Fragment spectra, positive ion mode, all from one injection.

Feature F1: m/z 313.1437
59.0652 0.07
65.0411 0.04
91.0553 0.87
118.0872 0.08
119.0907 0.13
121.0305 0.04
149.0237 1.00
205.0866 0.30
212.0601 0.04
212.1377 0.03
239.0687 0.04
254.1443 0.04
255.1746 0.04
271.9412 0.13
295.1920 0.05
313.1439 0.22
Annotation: Ion formula probably C19H21O4+. This spectrum alone may not be enough to confirm it. Retention time: 0.1 min.
Candidates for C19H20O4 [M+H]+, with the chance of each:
- Benzyl butyl phthalate, CCCCOC(=O)c1ccccc1C(=O)OCc1ccccc1, p=48%
- other, p=52%
Peaks:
- 91.0553 C7H7+
- 149.0237 C8H5O3+
- 205.0866 C12H13O3+
- 313.1439 C19H21O4+ (precursor)

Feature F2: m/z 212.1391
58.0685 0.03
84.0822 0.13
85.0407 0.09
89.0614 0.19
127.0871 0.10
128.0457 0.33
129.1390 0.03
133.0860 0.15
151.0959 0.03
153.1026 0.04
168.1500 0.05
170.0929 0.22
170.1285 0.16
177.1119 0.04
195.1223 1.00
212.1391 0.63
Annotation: Precursor loses C2H2O to 170.1285, C3H6 to 170.0929. Small ions: 170.1285 C8H16N3O+, 127.0871 C6H11N2O+. Retention time: 0.2 min.

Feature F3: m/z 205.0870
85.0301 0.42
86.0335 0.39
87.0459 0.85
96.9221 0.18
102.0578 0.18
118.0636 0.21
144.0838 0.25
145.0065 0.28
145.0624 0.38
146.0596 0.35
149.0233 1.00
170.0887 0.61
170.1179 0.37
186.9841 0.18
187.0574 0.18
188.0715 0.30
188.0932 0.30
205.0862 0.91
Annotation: No annotation. Retention time: 0.3 min.

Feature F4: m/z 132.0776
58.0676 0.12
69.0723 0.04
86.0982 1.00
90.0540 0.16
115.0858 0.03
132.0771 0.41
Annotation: Ion C4H10N3O2+, likely [M+H]+ of C4H9N3O2; structure open. Retention time: 0.4 min.

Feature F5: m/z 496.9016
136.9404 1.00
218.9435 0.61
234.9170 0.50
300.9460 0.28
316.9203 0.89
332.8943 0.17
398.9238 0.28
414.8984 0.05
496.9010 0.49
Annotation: Reads as inorganic or metal-containing ion. Retention time: 0.4 min.

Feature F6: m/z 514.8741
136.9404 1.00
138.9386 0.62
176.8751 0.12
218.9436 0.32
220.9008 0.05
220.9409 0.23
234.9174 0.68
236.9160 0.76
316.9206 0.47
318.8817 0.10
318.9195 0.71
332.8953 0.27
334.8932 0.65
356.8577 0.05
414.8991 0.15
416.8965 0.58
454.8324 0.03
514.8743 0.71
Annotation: Reads as inorganic or metal-containing ion. Retention time: 0.4 min.

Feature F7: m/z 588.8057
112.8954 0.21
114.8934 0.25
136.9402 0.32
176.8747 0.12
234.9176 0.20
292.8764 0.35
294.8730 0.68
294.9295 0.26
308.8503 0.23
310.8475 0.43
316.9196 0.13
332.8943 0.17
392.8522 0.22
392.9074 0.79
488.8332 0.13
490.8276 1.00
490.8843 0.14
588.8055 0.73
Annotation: Reads as inorganic or metal-containing ion. Retention time: 0.4 min.

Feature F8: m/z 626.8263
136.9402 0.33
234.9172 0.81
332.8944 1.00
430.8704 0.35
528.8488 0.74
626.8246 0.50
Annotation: Reads as inorganic or metal-containing ion. Retention time: 0.4 min.

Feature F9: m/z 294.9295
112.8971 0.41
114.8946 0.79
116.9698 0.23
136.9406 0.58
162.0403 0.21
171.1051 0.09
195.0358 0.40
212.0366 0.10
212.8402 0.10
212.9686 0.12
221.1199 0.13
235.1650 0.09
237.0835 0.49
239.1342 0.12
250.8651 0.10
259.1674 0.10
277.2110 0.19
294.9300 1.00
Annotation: Not annotated. Retention time: 0.4 min.

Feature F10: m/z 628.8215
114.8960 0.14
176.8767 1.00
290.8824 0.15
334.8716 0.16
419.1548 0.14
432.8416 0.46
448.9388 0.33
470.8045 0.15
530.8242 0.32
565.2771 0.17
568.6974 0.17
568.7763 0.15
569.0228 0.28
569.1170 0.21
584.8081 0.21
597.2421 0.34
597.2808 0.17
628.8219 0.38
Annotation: Reads as inorganic or metal-containing ion. Retention time: 0.5 min.

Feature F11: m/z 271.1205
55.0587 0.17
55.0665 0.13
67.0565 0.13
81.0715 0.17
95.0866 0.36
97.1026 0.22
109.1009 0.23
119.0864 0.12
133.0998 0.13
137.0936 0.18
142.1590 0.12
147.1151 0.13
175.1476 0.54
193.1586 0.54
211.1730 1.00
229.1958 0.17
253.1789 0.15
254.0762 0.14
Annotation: Small ions: 119.0864 C9H11+, 109.1009 C8H13+. Retention time: 0.5 min.

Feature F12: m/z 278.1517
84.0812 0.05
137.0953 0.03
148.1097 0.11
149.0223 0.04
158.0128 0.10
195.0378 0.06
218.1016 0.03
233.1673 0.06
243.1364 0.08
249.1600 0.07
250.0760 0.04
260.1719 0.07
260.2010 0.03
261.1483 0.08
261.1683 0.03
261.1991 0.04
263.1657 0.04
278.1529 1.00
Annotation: [M+Na]+ of C17H21NO; best candidate, uncertain: Atomoxetine, CNCCC(Oc1ccccc1C)c1ccccc1. Retention time: 0.5 min.

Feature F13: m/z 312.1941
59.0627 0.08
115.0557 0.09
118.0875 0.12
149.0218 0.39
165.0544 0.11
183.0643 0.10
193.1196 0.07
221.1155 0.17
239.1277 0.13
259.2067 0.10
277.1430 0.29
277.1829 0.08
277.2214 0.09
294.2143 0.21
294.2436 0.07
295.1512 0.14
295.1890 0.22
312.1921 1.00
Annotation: Unknown. Retention time: 0.5 min.

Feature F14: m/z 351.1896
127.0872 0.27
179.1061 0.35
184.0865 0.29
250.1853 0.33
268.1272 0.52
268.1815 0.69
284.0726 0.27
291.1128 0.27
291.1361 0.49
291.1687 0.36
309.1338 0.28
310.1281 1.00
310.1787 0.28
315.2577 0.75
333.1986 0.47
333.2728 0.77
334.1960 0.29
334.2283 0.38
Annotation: Precursor loses C2H4O2 to 291.1687. Small ions: 127.0872 C6H11N2O+. Retention time: 0.5 min.

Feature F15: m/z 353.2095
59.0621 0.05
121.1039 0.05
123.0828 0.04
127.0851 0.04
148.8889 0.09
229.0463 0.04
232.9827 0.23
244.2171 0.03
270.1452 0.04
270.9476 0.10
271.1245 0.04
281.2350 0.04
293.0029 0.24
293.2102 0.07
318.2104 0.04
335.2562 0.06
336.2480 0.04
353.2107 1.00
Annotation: No annotation. Retention time: 0.5 min.

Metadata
Sample origin: Homo sapiens
Run details: material: white subcutaneous adipose tissue; method: QTOF positive mode
Data set: Metabolomics Workbench ST000662 - GNPS - Lipidomics of hormone-sensitive lipase variants
Tags: Metabolomics Workbench, ST000662, MS analysis
Accession: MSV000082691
